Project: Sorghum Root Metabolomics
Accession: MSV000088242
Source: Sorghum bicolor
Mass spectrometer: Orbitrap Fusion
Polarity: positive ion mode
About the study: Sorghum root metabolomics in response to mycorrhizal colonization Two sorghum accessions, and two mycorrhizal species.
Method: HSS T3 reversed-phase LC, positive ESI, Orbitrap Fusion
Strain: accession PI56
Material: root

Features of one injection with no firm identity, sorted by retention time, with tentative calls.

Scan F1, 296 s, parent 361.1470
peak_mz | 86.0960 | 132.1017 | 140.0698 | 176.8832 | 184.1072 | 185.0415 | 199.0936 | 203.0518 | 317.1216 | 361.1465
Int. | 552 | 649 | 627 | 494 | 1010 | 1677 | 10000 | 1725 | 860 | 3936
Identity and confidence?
Mass differences fit C6H10O5 to 199.0936. Tentative composition C14H26NaO9+.

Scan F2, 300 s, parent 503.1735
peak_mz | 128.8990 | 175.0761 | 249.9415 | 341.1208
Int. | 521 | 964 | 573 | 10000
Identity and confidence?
Tentative composition C20H32NaO13+.

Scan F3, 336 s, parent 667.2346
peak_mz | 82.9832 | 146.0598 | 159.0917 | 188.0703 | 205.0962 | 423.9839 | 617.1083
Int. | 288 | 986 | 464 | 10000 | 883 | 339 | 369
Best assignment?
Ranked ion formulas (unconfirmed): C38H34F3N4O2S+ (score 0.12, explains 83%).

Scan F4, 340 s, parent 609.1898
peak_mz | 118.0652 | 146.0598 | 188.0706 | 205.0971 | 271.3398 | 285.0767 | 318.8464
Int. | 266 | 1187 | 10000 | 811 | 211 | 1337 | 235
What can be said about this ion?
Ranked ion formulas (unconfirmed): C22H33N4O16+ (score 0.10, explains 88%).

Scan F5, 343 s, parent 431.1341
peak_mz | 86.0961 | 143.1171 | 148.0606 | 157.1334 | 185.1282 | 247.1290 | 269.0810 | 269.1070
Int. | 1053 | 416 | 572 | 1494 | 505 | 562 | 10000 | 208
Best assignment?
Mass differences fit C6H10O5 to 269.0810. Small ions: 157.1334 C8H17N2O+, 86.0961 C5H12N+.

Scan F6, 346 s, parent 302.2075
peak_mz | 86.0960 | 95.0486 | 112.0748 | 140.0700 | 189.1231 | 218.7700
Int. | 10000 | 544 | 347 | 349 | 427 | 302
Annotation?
Tentative composition C14H28N3O4+.
Possible structures for C14H27N3O4 [M+H]+ (probability): CC(C)CC(N)C(=O)NCC(=O)NC(CC(C)C)C(=O)O (17%) | Ile-Gly-Ile, CCC(C)C(N)C(=O)NCC(=O)NC(C(=O)O)C(C)CC (6%) | not listed (77%)

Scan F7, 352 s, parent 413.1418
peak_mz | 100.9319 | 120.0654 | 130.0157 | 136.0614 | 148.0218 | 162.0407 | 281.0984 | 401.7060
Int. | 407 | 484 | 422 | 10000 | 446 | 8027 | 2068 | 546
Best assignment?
Mass differences fit C5H8O4 to 281.0984. Assigned ions: 281.0984 C10H13N6O4+, 162.0407 C6H4N5O+, 136.0614 C5H6N5+, 120.0654 C4H10NO3+. [M+H]+ of C15H20N6O8, probably N6-Threonylcarbamoyladenosine, CC(O)C(NC(=O)Nc1ncnc2c1ncn2C1OC(CO)C(O)C1O)C(=O)O.
Possible structures for C15H20N6O8 [M+H]+ (probability): N6-Threonylcarbamoyladenosine, CC(O)C(NC(=O)Nc1ncnc2c1ncn2C1OC(CO)C(O)C1O)C(=O)O (75%) | not listed (25%)

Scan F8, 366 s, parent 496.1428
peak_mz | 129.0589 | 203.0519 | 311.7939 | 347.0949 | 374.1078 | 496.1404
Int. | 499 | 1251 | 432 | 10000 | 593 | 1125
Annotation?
Tentative composition C20H27NNaO12+.

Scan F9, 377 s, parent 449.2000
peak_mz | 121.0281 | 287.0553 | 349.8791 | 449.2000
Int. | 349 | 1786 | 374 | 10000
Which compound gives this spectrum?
Tentative composition C18H34NaO11+. This ion alone may not settle the call.

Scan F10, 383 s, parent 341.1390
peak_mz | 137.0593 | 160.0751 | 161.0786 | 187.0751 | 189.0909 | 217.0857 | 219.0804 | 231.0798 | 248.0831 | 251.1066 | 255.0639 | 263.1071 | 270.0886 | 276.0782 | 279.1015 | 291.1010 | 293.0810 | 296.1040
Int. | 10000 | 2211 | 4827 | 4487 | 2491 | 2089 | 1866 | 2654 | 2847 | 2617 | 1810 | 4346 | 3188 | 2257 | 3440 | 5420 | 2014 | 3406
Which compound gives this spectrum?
Tentatively pinoresinol, COc1cc(C2OCC3C(c4ccc(O)c(OC)c4)OCC23)ccc1O or a related isomer (C20H22O6, [M+H-H2O]+).
Possible structures for C20H22O6 [M+H-H2O]+ (probability): pinoresinol, COc1cc(C2OCC3C(c4ccc(O)c(OC)c4)OCC23)ccc1O (35%) | COc1cc(C2c3cc(O)c(OC)cc3CC3C(O)OCC23)ccc1O (8%) | COc1cc(C2c3cc(O)c(OC)cc3C(O)C3COCC23)ccc1O (7%) | not listed (50%)

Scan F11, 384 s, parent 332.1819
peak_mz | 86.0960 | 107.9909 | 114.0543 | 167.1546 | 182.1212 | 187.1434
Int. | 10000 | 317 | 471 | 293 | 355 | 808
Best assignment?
Tentative composition C14H26N3O6+. This scan alone may not settle the call.

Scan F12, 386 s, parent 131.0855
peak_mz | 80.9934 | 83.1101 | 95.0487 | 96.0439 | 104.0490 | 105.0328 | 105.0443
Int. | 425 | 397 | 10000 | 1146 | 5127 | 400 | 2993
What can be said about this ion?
Ion formula C10H11+; adduct and structure open. Possibly formed in the source. Much of the strong signal is not assigned to this ion.

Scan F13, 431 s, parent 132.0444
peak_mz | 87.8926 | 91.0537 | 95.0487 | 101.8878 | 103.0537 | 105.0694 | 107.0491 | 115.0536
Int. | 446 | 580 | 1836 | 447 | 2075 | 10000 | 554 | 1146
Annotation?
Not annotated.

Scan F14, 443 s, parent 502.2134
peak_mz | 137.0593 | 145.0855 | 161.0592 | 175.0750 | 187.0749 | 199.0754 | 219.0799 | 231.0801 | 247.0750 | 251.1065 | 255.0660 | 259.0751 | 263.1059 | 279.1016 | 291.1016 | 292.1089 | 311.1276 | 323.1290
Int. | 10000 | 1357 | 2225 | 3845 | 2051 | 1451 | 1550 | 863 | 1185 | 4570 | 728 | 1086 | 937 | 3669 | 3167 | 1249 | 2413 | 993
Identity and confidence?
Likely formula C19H32O14 ([M+NH4]+, ion C19H36NO14+). This scan alone may not settle the call.

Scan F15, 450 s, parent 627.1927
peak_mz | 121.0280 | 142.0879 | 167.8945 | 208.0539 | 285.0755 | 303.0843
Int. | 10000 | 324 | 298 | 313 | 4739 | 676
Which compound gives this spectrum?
Tentative composition C28H35O16+. This ion alone may not settle the call.

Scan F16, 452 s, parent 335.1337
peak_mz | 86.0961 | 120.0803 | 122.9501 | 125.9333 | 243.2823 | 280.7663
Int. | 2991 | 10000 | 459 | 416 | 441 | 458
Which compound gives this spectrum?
Small ions: 120.0803 C8H10N+, 86.0961 C5H12N+. Possible markers: 120.0803 (phenylalanine immonium), 86.0961 (leucine or isoleucine immonium).

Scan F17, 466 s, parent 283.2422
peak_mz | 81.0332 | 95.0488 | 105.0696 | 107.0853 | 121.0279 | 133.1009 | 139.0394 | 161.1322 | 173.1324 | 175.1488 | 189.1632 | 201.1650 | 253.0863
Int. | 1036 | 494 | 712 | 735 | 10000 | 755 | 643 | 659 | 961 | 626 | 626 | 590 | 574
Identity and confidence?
Small ions: 173.1324 C13H17+, 161.1322 C12H17+, 133.1009 C10H13+, 107.0853 C8H11+, 105.0696 C8H9+, 81.0332 C5H5O+.

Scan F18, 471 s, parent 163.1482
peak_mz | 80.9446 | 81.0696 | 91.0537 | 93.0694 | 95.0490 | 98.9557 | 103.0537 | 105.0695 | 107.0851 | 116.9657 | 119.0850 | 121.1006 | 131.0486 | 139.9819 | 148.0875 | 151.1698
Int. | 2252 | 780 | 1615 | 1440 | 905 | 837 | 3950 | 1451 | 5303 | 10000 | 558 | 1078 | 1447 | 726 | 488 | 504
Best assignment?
Mass differences fit C3H6 to 121.1006, C4H8 to 107.0851. Tentative composition C12H19+. The call may need more than this one scan. Much of the strong signal is not assigned to this ion.

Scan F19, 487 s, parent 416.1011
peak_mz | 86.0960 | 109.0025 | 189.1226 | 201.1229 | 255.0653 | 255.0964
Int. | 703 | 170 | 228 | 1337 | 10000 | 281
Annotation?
Small ions: 86.0960 C5H12N+. Ranked ion formulas (unconfirmed): C20H19ClN3O5+ (score 0.59, explains 100%). The first would be C20H18ClN3O5 as [M+H]+.

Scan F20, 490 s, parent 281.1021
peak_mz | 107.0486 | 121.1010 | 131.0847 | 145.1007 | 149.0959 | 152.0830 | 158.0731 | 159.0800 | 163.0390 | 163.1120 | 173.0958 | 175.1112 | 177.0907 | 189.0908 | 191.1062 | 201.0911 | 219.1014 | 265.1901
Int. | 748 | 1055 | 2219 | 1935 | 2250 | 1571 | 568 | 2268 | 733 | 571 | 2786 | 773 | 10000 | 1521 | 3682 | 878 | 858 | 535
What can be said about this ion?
Main product ions: 191.1062 C12H15O2+, 177.0907 C11H13O2+, 173.0958 C12H13O+. Likely formula C14H16O6 ([M+H]+, ion C14H17O6+).

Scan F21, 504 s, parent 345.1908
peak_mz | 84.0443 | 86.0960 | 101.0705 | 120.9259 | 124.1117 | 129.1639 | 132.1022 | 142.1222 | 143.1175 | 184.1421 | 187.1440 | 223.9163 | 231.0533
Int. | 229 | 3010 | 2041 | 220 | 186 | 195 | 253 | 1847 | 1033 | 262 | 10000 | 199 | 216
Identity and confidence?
Small ions: 143.1175 C7H15N2O+, 142.1222 C8H16NO+, 101.0705 C4H9N2O+, 86.0960 C5H12N+. Possible markers: 86.0960 (leucine or isoleucine immonium).

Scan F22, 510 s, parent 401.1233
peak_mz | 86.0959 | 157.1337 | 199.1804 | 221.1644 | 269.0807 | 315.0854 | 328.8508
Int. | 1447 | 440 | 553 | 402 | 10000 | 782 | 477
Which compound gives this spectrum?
Mass differences fit C5H8O4 to 269.0807. Small ions: 86.0959 C5H12N+.

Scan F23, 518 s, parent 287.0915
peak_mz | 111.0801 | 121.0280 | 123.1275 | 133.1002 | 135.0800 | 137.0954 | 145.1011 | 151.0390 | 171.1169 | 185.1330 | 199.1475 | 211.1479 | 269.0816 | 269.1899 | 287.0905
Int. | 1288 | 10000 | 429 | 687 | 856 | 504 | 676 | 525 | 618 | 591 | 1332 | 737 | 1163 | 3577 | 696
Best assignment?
Likely formula C16H14O5 ([M+H]+, ion C16H15O5+).

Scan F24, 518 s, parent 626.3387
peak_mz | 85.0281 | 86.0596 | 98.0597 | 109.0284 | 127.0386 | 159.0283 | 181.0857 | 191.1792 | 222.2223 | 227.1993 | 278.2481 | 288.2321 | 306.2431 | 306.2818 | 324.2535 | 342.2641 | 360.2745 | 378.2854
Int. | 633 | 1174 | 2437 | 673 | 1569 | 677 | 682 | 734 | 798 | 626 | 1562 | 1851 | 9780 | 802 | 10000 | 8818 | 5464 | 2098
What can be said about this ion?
Small ions: 159.0283 C6H7O5+, 127.0386 C6H7O3+, 109.0284 C6H5O2+, 98.0597 C5H8NO+, 86.0596 C4H8NO+, 85.0281 C4H5O2+.

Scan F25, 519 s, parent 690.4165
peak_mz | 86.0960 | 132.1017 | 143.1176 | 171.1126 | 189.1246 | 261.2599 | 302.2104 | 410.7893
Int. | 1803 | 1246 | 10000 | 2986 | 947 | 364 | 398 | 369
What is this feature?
Small ions: 171.1126 C8H15N2O2+, 143.1176 C7H15N2O+, 132.1017 C6H14NO2+, 86.0960 C5H12N+. Possible markers: 86.0960 (leucine or isoleucine immonium).
